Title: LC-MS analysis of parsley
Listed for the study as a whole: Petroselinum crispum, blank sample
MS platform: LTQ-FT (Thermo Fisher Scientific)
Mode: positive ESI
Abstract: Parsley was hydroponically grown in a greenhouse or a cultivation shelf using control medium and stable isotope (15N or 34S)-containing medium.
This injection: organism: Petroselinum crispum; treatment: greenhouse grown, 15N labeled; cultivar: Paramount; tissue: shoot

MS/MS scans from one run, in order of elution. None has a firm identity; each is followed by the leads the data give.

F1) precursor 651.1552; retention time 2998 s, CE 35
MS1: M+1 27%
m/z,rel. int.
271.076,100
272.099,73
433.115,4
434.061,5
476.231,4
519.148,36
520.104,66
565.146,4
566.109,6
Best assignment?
Composition C29H31O17+; not identified further. This scan alone may not settle the call. Estimated probability 0.98.
Peaks:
  m/z 520.104 C20H24O16+•
  m/z 519.148 C25H27O12+
  m/z 433.115 C21H21O10+
  m/z 271.076 C19H11O2+

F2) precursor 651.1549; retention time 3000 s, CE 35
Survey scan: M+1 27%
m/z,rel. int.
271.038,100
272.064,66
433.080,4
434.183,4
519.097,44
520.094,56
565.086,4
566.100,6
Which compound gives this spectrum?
Composition C29H31O17+; not identified further. This scan alone may not settle the call. Estimated probability 0.98.
Peaks:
  m/z 519.097 C20H23O16+

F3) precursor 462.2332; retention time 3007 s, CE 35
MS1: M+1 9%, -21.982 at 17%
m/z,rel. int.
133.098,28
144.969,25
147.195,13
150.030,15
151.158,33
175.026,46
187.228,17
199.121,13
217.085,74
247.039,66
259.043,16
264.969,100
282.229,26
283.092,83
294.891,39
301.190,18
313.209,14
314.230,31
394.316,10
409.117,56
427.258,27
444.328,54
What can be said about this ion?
Formula: undetermined. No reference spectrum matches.

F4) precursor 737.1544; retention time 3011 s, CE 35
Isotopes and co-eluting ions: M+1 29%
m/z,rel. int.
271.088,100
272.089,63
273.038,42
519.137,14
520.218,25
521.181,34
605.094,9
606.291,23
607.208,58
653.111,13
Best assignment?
Formula candidates: C24H39N2O20P2+ 0.10. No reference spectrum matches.

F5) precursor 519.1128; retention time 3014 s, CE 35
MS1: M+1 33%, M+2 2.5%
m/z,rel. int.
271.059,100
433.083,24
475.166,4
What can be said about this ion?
Tentative composition C24H23O13+. Estimated probability 0.80.
Peaks:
  m/z 271.059 C15H11O5+
Candidates, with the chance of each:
  O=C(O)CC(=O)OCC1OC(Oc2cc(O)c3c(=O)cc(-c4ccc(O)cc4)oc3c2)C(O)C(O)C1O as [M+H]+ (0.18)
  Malonylgenistin, O=C(O)CC(=O)OCC1OC(Oc2cc(O)c3c(=O)c(-c4ccc(O)cc4)coc3c2)C(O)C(O)C1O as [M+H]+ (0.10)
  Pelargonidin 3-O-(6-O-malonyl-glucoside), O=C(O)CC(=O)OCC1OC(Oc2cc3c(O)cc(O)cc3[o+]c2-c2ccc(O)cc2)C(O)C(O)C1O as [M]+ (0.09)
  not listed (0.63)

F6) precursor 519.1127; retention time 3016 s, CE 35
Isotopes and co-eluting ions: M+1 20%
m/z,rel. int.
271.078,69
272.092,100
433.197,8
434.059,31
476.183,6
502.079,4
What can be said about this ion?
Tentative composition C24H23O13+. This scan alone may not settle the call. Much of the strong signal is not assigned to this ion.

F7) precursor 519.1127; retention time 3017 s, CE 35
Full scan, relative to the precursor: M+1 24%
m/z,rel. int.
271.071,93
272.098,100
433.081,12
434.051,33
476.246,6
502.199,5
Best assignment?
Tentative composition C24H23O13+. This scan alone may not settle the call. Much of the strong signal is not assigned to this ion.

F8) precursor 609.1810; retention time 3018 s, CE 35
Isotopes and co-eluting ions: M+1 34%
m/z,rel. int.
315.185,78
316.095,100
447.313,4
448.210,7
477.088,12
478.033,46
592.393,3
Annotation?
Tentative composition C28H33O15+.

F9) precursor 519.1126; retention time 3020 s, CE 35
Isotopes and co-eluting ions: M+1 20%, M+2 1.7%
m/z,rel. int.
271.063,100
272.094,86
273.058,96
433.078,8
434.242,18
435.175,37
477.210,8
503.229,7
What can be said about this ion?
Tentative composition C24H23O13+. This scan alone may not settle the call. Much of the strong signal is not assigned to this ion.

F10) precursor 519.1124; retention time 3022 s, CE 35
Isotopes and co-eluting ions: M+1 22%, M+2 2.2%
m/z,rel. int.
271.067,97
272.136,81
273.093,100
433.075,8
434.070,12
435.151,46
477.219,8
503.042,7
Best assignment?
Tentative composition C24H23O13+. This scan alone may not settle the call.

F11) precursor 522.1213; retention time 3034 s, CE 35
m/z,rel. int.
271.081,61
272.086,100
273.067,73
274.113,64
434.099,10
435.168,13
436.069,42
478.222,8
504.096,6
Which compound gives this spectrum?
Formula candidates: C26H24F3KN3OS+ 0.15. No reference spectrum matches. The spectrum may be mixed.

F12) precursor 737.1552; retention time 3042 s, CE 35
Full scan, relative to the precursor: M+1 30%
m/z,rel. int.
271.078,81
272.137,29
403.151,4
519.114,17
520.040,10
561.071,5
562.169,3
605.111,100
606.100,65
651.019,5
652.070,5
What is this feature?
Neutral losses: C5H8O4 to 605.111. Formula candidates: C24H39N2O20P2+ 0.15. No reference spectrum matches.

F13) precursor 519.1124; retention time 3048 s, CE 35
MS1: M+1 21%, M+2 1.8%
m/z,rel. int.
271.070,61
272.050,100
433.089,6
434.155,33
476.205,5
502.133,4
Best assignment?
Formula: undetermined. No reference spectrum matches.

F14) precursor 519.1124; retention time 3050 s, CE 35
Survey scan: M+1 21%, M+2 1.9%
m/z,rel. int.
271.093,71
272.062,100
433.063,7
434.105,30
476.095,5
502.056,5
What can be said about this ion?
Formula candidates: C18H24N4O12P+ 0.22. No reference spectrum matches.

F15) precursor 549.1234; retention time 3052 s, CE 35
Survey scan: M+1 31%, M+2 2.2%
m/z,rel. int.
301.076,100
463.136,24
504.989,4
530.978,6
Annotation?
Tentative composition C25H25O14+. Estimated probability 0.86.
Peaks:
  m/z 301.076 C9H17O11+
Candidates, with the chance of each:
  Peonidin 3-(6''-malonyl-glucoside), COc1cc(-c2[o+]c3cc(O)cc(O)c3cc2OC2OC(COC(=O)CC(=O)O)C(O)C(O)C2O)ccc1O as [M]+ (0.16)
  Luteolin 4'-methyl ether 7-(6''-malonylglucoside), COc1ccc(-c2cc(=O)c3c(O)cc(OC4OC(COC(=O)CC(=O)O)C(O)C(O)C4O)cc3o2)cc1O as [M+H]+ (0.06)
  Chrysoeriol 7-O-(6''-malonyl-glucoside), COc1cc(-c2cc(=O)c3c(O)cc(OC4OC(COC(=O)CC(=O)O)C(O)C(O)C4O)cc3o2)ccc1O as [M+H]+ (0.05)
  COc1c(OC2OC(COC(=O)CC(=O)O)C(O)C(O)C2O)cc2occ(-c3ccc(O)cc3)c(=O)c2c1O as [M+H]+ (0.05)
  not listed (0.68)

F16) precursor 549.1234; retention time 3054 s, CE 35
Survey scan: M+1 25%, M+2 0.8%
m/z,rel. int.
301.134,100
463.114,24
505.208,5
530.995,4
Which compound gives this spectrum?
Tentative composition C25H25O14+. This scan alone may not settle the call. Much of the strong signal is not assigned to this ion.

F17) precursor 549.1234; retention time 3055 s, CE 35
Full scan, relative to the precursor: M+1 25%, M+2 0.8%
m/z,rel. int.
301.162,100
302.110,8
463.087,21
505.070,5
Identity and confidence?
Tentative composition C25H25O14+. This scan alone may not settle the call.

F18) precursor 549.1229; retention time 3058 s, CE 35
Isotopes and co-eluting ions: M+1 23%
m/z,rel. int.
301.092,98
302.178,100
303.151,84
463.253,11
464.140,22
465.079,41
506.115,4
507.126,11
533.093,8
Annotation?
Tentative composition C25H25O14+. This scan alone may not settle the call. Much of the strong signal is not assigned to this ion.

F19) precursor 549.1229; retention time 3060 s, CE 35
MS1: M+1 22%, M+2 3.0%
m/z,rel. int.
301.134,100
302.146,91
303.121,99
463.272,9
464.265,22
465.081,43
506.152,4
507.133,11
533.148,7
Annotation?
Tentative composition C25H25O14+. This scan alone may not settle the call. Much of the strong signal is not assigned to this ion.

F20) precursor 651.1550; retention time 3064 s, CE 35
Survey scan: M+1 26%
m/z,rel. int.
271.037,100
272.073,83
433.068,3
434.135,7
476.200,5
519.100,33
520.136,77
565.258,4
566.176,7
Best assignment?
Composition C29H31O17+; not identified further. This scan alone may not settle the call. Estimated probability 0.98.
Peaks:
  m/z 520.136 C28H24O10+•
  m/z 519.100 C20H23O16+

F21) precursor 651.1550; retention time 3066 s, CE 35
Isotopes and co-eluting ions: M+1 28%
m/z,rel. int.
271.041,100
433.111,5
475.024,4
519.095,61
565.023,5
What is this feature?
Composition C29H31O17+; not identified further. This scan alone may not settle the call.

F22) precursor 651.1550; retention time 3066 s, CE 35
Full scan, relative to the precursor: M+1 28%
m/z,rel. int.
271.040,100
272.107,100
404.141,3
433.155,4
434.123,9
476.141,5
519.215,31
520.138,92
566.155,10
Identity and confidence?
Composition C29H31O17+; not identified further. This scan alone may not settle the call. Estimated probability 0.98.
Peaks:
  m/z 520.138 C28H24O10+•
